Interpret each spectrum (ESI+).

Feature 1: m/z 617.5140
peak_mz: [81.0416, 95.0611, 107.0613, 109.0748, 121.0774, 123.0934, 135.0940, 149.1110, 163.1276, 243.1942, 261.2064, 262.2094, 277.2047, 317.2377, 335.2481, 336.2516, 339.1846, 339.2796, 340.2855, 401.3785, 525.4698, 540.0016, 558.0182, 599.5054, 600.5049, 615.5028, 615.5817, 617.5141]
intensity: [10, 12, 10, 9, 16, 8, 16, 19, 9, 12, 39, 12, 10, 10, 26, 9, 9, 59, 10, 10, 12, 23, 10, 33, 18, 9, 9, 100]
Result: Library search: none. No confident formula. Fragments with one fitting formula: 95.0611 C5H7N2+. tR 453 s.

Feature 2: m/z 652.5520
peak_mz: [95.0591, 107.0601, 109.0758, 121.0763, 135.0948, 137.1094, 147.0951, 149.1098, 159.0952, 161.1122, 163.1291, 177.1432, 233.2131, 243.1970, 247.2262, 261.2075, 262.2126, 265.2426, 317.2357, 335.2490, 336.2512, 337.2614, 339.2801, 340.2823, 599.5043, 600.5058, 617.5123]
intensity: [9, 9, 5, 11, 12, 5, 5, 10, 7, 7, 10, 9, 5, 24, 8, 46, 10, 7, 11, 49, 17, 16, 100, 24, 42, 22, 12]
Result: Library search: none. No confident formula. Mass differences fit H2O + NH3 to 617.5123. Fragments with one fitting formula: 121.0763 C7H9N2+, 109.0758 C6H9N2+, 107.0601 C6H7N2+. tR 451 s.

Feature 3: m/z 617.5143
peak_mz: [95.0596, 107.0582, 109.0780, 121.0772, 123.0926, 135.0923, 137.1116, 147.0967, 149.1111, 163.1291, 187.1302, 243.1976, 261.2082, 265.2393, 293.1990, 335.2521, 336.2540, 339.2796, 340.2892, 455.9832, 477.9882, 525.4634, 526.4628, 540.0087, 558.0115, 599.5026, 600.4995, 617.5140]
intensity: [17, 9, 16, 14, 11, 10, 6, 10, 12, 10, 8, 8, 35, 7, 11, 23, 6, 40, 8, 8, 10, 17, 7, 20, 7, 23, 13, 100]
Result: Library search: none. No confident formula. Mass differences fit H2O to 599.5026. Fragments with one fitting formula: 95.0596 C5H7N2+. tR 451 s.

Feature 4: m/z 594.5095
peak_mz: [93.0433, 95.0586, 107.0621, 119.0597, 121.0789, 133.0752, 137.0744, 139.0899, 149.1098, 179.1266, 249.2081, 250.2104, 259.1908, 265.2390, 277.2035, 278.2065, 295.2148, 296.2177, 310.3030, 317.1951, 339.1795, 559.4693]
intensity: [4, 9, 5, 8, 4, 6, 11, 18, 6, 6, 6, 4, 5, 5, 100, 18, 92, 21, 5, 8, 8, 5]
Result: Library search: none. No confident formula. Fragments with one fitting formula: 133.0752 C8H9N2+, 119.0597 C7H7N2+. tR 458 s.

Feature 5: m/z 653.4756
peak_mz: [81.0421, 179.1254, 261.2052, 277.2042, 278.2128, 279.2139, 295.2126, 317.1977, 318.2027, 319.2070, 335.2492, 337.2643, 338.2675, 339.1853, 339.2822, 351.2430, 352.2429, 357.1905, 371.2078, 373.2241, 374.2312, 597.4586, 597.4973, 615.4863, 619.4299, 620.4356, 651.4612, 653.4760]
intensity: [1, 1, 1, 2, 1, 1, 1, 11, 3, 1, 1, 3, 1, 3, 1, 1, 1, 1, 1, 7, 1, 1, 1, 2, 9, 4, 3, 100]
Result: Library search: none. Candidate ion formulas, none certain: C36H65N2O8+ 0.25. tR 439 s.

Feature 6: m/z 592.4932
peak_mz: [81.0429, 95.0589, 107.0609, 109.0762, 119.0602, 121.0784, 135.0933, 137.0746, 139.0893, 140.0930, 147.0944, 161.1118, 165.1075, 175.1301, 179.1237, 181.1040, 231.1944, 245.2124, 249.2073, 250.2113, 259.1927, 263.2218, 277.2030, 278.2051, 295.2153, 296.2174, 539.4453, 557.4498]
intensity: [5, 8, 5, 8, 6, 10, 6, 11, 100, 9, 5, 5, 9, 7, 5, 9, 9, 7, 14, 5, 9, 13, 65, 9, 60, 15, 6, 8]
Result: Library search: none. No confident formula. Fragments with one fitting formula: 119.0602 C7H7N2+, 109.0762 C6H9N2+. tR 438 s.

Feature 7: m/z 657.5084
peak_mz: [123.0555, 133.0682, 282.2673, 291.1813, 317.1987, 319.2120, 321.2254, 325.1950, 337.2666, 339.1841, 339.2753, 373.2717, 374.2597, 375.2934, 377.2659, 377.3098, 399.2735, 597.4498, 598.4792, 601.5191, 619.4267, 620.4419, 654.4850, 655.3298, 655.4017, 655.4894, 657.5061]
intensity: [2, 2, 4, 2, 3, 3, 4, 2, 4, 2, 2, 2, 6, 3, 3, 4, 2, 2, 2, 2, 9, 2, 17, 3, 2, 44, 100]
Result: Best ion formula, uncertain: C39H70NaO6+. tR 446 s.

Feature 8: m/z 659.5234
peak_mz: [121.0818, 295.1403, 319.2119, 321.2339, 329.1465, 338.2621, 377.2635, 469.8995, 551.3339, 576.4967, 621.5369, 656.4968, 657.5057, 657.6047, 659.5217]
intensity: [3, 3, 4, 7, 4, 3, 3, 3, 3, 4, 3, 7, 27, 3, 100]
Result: Reads as inorganic or metal-containing ion. A better scan would help confirm this. tR 465 s.

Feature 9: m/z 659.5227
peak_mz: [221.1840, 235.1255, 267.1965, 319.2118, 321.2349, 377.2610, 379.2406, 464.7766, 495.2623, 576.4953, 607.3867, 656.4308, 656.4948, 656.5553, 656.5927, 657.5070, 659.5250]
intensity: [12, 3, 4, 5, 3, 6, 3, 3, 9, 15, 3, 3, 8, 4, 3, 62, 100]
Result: Reads as inorganic or metal-containing ion. A better scan would help confirm this. tR 468 s.

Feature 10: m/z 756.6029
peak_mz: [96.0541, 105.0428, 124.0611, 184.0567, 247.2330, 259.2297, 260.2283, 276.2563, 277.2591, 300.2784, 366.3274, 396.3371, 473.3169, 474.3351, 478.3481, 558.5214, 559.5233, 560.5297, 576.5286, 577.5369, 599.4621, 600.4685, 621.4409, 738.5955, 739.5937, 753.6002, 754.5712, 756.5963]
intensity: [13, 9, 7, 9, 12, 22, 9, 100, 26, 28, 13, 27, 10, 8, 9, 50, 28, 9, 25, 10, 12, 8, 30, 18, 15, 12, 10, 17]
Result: Best ion formula, uncertain: C43H82NO9+. A better scan would help confirm this. tR 456 s.

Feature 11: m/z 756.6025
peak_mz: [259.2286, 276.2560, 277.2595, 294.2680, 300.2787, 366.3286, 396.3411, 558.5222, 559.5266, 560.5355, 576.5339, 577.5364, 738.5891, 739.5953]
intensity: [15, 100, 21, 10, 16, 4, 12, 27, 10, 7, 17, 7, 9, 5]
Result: Best ion formula, uncertain: C43H82NO9+. A better scan would help confirm this. tR 454 s.

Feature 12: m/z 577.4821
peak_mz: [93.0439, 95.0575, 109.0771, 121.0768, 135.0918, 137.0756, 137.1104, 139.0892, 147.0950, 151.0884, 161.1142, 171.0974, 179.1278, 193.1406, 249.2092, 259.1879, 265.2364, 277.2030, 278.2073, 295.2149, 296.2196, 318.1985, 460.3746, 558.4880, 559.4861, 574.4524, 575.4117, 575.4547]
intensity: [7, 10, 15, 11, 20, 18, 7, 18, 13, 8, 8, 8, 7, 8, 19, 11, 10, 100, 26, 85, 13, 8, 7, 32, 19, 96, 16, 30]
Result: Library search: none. No confident formula. Fragments with one fitting formula: 135.0918 C8H11N2+, 93.0439 C5H5N2+. tR 458 s.

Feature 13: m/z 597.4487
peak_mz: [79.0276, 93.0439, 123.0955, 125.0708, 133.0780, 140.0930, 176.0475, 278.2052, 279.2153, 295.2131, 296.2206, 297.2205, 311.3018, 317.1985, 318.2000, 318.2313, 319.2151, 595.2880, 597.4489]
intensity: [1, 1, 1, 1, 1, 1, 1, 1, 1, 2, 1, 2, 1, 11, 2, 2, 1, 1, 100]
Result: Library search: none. No confident formula. Fragments with one fitting formula: 140.0930 C5H10N5+, 93.0439 C5H5N2+. tR 440 s.

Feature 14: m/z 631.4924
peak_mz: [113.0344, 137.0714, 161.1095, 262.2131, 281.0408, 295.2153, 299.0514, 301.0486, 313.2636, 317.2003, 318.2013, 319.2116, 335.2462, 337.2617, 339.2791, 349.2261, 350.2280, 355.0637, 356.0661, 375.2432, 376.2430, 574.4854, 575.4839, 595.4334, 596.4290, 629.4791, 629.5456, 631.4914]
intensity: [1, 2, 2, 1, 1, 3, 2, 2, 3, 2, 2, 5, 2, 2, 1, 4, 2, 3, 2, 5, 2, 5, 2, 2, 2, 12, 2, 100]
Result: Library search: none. No confident formula. Fragments with one fitting formula: 137.0714 C7H9N2O+, 113.0344 C4H5N2O2+. tR 451 s.

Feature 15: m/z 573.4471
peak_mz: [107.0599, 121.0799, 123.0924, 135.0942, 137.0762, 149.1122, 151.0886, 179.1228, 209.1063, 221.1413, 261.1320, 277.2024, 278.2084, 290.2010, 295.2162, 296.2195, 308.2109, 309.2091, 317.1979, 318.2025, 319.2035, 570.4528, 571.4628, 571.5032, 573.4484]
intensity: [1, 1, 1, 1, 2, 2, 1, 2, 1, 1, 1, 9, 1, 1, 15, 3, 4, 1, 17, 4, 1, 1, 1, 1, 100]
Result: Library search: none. No confident formula. Fragments with one fitting formula: 123.0924 C7H11N2+, 107.0599 C6H7N2+. tR 460 s.

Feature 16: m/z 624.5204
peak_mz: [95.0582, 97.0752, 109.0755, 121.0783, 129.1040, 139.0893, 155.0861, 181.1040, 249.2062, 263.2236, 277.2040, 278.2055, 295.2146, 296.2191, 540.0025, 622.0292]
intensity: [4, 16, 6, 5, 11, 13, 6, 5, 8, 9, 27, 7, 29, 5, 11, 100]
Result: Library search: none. No confident formula. Fragments with one fitting formula: 155.0861 C12H11+, 109.0755 C6H9N2+, 97.0752 C5H9N2+. tR 441 s.

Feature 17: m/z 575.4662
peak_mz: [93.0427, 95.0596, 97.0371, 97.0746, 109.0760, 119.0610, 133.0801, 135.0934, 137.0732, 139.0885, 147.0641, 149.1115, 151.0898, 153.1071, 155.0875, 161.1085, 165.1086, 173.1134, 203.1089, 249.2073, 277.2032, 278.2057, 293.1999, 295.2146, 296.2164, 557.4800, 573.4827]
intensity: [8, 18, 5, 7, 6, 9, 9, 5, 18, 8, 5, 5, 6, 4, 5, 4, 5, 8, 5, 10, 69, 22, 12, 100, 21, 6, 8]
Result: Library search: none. No confident formula. Fragments with one fitting formula: 109.0760 C6H9N2+, 95.0596 C5H7N2+. tR 443 s.

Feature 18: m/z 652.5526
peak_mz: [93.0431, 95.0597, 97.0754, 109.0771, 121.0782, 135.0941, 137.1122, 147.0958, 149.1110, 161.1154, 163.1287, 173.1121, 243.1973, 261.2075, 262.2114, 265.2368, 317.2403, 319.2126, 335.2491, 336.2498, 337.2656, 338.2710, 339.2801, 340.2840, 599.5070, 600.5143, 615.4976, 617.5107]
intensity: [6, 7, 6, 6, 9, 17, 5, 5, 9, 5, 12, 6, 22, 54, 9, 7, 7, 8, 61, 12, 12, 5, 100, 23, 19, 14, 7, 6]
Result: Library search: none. No confident formula. Fragments with one fitting formula: 97.0754 C5H9N2+, 95.0597 C5H7N2+. tR 453 s.

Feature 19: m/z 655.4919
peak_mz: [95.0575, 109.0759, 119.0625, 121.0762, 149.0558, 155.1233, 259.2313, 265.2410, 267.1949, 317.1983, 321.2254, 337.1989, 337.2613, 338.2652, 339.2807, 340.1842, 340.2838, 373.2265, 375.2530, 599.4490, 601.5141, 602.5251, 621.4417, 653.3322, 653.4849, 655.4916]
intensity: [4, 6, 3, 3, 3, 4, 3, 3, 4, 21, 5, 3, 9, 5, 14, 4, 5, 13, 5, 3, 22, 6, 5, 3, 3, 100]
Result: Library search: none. No confident formula. Fragments with one fitting formula: 121.0762 C7H9N2+, 109.0759 C6H9N2+. tR 464 s.

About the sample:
Source given for the study: Several mushrooms species
Instrument: impact HD
Sample: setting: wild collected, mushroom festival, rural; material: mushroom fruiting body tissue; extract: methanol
Study: Mount Pisgah Mushrooms 2019 Samples
